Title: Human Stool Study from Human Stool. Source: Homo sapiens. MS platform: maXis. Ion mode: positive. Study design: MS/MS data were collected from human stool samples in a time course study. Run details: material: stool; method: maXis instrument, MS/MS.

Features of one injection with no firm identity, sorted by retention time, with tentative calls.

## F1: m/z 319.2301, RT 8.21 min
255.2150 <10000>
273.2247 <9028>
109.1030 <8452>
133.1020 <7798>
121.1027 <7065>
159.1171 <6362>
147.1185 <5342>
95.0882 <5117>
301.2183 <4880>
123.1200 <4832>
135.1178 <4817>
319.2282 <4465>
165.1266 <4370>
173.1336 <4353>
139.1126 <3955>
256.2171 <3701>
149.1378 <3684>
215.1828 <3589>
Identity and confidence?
Best ion formula, uncertain: C20H31O3+. This scan alone may not settle the call.
Annotated peaks: 109.1030 C8H13+; 121.1027 C9H13+; 133.1020 C10H13+; 135.1178 C10H15+; 139.1126 C9H15O+; 147.1185 C11H15+; 159.1171 C12H15+; 165.1266 C11H17O+; 173.1336 C13H17+; 301.2183 C20H29O2+; 319.2282 precursor

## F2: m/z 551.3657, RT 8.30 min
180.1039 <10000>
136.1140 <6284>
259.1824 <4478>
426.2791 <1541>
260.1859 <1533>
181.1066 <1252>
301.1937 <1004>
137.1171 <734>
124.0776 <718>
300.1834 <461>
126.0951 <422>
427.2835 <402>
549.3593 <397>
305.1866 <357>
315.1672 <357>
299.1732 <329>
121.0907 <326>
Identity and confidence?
Small ions: 136.1140 C9H14N+, 124.0776 C7H10NO+. Formula: undetermined. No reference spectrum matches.

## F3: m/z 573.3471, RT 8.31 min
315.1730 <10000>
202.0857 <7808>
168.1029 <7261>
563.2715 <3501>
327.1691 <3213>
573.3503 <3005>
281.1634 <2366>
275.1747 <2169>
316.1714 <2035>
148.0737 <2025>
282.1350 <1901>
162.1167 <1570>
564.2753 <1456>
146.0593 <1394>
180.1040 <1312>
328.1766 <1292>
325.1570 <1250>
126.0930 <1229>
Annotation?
Small ions: 126.0930 C7H12NO+. Formula: undetermined. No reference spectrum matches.

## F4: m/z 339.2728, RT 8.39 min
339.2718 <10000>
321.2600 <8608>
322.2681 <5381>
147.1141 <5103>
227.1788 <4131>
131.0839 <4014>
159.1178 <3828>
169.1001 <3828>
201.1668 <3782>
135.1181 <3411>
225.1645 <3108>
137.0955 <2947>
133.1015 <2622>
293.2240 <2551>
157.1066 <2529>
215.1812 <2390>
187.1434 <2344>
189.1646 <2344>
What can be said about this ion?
Losses from the precursor: H2O to 321.2600. Small ions: 135.1181 C10H15+. Formula: undetermined. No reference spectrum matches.

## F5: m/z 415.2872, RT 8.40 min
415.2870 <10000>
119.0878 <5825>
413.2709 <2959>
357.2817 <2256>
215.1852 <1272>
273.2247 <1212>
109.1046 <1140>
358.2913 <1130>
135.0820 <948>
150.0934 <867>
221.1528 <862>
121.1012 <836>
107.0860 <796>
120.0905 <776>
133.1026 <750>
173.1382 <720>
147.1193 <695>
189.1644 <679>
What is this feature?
Best ion formula, uncertain: C26H39O4+. This scan alone may not settle the call.

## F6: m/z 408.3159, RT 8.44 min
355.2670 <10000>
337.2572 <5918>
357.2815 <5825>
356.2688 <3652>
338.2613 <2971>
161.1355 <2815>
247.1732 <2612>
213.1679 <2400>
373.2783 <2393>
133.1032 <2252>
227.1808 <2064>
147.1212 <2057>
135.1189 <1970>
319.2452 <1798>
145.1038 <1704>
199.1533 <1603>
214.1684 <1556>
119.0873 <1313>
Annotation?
Losses from the precursor: H2O + NH3 to 373.2783. Formula: undetermined. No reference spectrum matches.

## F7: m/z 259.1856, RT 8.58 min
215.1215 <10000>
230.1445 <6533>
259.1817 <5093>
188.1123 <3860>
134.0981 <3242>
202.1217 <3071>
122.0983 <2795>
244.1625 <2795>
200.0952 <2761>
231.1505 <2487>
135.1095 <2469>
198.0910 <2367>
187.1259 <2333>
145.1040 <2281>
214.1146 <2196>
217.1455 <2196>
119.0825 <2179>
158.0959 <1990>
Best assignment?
Formula: undetermined. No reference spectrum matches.

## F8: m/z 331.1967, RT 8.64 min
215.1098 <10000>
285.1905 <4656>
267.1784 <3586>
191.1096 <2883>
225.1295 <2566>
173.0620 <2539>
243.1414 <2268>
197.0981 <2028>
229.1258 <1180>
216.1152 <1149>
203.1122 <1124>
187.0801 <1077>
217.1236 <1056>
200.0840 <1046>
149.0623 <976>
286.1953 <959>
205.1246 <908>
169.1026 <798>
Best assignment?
Losses from the precursor: CH2O2 to 285.1905, CH2O2 + H2O to 267.1784. Formula: undetermined. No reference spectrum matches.

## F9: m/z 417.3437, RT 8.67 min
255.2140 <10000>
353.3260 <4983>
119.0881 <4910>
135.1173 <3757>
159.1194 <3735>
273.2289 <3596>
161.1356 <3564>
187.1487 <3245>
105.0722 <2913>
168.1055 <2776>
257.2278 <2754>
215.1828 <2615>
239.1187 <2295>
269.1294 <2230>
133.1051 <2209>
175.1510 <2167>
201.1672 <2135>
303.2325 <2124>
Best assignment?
Losses from the precursor: CH2O2 + H2O to 353.3260. Formula: undetermined. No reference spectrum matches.

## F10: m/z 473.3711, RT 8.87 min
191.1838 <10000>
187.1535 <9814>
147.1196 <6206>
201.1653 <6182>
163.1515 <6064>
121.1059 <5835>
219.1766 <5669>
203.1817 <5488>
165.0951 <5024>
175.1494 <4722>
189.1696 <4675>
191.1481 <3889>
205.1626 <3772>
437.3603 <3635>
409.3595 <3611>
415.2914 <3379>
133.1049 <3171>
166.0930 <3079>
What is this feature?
Losses from the precursor: CH2O2 + H2O to 409.3595. Formula: undetermined. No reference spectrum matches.

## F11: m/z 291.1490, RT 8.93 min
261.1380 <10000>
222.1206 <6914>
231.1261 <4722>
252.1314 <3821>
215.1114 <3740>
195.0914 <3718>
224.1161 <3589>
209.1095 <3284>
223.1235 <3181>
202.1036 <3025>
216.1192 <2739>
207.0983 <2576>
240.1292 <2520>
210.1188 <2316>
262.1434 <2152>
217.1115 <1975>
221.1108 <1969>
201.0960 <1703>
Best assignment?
Losses from the precursor: CH2O to 261.1380, C2H4O2 to 231.1261, C2H5NO2 to 216.1192. Formula: undetermined. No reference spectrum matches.

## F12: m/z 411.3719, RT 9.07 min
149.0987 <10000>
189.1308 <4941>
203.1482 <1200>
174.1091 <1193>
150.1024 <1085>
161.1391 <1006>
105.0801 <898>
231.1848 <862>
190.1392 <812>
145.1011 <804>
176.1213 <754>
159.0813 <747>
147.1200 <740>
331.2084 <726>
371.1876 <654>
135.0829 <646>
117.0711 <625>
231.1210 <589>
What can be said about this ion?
Small ions: 161.1391 C6H17N4O+. Formula: undetermined. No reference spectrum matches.

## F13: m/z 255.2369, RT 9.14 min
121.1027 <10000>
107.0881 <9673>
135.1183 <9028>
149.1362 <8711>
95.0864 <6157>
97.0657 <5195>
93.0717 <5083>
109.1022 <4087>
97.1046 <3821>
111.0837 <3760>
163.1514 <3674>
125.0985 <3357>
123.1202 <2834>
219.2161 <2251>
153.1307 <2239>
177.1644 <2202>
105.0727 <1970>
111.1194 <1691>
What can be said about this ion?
Losses from the precursor: 2 H2O to 219.2161. Formula: undetermined. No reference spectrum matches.

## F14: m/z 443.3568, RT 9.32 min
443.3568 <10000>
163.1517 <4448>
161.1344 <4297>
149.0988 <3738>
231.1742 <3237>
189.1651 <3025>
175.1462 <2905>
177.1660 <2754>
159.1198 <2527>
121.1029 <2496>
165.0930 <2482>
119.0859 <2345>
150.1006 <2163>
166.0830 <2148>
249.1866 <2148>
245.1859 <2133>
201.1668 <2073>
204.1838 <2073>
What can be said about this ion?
Best ion formula, uncertain: C29H47O3+. This scan alone may not settle the call. Some main peaks are unassigned, so the spectrum may be mixed.

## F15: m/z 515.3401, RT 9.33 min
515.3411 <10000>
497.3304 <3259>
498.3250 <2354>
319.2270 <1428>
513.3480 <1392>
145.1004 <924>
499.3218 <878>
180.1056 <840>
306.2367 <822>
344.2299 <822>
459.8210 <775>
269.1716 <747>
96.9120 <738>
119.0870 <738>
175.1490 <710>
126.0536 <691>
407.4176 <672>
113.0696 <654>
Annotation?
Best ion formula, uncertain: C29H48NaO6+. This scan alone may not settle the call.

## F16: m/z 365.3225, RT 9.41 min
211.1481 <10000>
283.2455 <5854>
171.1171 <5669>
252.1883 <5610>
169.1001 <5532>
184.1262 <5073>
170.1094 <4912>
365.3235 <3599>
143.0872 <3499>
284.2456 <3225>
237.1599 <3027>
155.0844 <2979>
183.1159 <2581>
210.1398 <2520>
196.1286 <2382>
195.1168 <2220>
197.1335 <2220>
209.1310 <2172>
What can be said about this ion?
Best ion formula, uncertain: C27H41+.
Candidates, with the chance of each: Cc1cc2c(c3c1C(C(C)CCCC(C)C)CC3)CCC1CC(O)CCC21C as [M+H-H2O]+ (9%); Cc1c2c(cc3c1CCC1(C)C3CCC1C(C)CCCC(C)C)C=CCC2 as [M+H]+ (5%); none of these (86%)
Annotated peaks: 143.0872 C11H11+; 155.0844 C12H11+; 169.1001 C13H13+; 171.1171 C13H15+; 183.1159 C14H15+; 195.1168 C15H15+; 197.1335 C15H17+; 209.1310 C16H17+; 211.1481 C16H19+; 365.3235 precursor

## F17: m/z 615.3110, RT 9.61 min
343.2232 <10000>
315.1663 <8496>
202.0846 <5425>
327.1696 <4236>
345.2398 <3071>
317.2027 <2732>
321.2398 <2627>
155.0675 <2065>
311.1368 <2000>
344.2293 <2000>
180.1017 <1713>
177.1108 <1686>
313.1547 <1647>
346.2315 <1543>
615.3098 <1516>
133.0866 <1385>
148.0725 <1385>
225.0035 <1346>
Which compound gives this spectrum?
Best ion formula, uncertain: C33H44N4NaO6+. Likely class: Tetrapyrroles and derivatives. This ion alone may not settle the call.
Annotated peaks: 180.1017 C10H14NO2+; 615.3098 precursor

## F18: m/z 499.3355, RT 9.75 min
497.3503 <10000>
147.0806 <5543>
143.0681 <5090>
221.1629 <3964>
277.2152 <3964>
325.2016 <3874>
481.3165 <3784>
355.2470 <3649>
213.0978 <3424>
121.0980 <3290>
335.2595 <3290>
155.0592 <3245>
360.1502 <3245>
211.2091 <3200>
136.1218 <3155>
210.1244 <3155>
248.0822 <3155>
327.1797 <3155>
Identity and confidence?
Best ion formula, uncertain: C31H47O5+. This scan alone may not settle the call.

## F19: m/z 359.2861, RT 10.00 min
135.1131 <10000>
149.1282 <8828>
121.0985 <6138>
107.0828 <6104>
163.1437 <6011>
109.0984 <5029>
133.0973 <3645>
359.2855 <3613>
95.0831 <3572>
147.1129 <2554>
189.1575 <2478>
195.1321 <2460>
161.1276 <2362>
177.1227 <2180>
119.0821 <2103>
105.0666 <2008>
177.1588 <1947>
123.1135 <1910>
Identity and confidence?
Formula candidates: C19H39N2O4+ 0.15. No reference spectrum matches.

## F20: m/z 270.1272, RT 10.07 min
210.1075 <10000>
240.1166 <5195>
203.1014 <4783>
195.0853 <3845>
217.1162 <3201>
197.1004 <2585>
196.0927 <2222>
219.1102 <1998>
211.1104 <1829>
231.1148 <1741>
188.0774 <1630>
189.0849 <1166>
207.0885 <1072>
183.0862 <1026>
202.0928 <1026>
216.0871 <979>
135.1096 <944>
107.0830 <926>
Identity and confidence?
Losses from the precursor: CH2O to 240.1166, C2H4O2 to 210.1075. Formula: undetermined. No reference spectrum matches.

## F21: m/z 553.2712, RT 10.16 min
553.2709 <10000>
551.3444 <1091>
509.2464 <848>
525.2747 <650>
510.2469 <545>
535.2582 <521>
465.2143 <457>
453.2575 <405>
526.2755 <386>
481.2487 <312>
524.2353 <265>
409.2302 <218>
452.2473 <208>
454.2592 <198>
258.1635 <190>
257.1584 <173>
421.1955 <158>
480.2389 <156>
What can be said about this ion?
Losses from the precursor: H2O to 535.2582, CO to 525.2747. Formula: undetermined. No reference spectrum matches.

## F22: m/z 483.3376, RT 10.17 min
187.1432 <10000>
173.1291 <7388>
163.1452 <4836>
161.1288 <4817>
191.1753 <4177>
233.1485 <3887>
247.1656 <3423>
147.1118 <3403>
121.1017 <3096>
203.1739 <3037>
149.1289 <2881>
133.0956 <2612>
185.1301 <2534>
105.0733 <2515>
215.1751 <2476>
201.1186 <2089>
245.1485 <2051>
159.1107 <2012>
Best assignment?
Small ions: 133.0956 C5H13N2O2+, 121.1017 C9H13+. Formula: undetermined. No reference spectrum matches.

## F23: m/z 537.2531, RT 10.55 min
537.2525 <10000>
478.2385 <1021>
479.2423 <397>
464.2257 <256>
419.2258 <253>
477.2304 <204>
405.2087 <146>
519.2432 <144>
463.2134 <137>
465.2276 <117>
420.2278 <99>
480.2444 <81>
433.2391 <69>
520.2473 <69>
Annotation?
Ion C32H33N4O4+, likely [M+H]+ of C32H32N4O4; structure open. Likely class: Tetrapyrroles and derivatives.
Candidates for C32H32N4O4 [M+H]+, with the chance of each: CCC1=C(C)C2=CC3=NC(=CC4=NC(=CC5=NC(=CC1=N2)C(C)=C5)C(C)=C4CCC(=O)O)C(CCC(=O)O)=C3C (14%); CCC1=C(C)C2=NC1=CC1=NC(=CC3=NC(=CC4=NC(=C2)C(C)=C4C(=O)O)C(CCC(=O)O)=C3C)C(C)=C1CC (4%); CC1=C(C)C2=NC1=CC1=NC(=CC3=NC(=CC4=NC(=C2)C(C)=C4C)C(C)=C3CCC(=O)O)C(CCC(=O)O)=C1C (in silico) (3%); none of these (79%)
Annotated peaks: 405.2087 C27H25N4+; 463.2134 C29H27N4O2+; 464.2257 C31H30NO3+; 477.2304 C30H29N4O2+; 519.2432 C32H31N4O3+; 537.2525 precursor

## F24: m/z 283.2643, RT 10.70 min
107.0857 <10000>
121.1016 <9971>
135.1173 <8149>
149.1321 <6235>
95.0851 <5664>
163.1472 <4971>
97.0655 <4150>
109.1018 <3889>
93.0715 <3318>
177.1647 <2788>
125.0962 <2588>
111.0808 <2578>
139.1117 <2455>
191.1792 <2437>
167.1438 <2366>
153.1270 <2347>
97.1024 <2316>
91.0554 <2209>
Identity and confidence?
Best ion formula, uncertain: C18H35O2+. This scan alone may not settle the call.
Annotated peaks: 91.0554 C7H7+; 93.0715 C7H9+; 95.0851 C7H11+; 97.0655 C6H9O+; 97.1024 C7H13+; 107.0857 C8H11+; 109.1018 C8H13+; 111.0808 C7H11O+; 121.1016 C9H13+; 125.0962 C8H13O+; 135.1173 C10H15+; 139.1117 C9H15O+; 149.1321 C11H17+; 153.1270 C10H17O+; 167.1438 C11H19O+

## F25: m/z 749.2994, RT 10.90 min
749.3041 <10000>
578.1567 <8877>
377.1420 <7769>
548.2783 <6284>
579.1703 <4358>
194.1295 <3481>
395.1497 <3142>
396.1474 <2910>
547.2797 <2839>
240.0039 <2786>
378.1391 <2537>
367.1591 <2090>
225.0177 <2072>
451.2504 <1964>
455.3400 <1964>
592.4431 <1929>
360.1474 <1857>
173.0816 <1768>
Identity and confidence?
Formula candidates: C37H49O16+ 0.32. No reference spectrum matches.
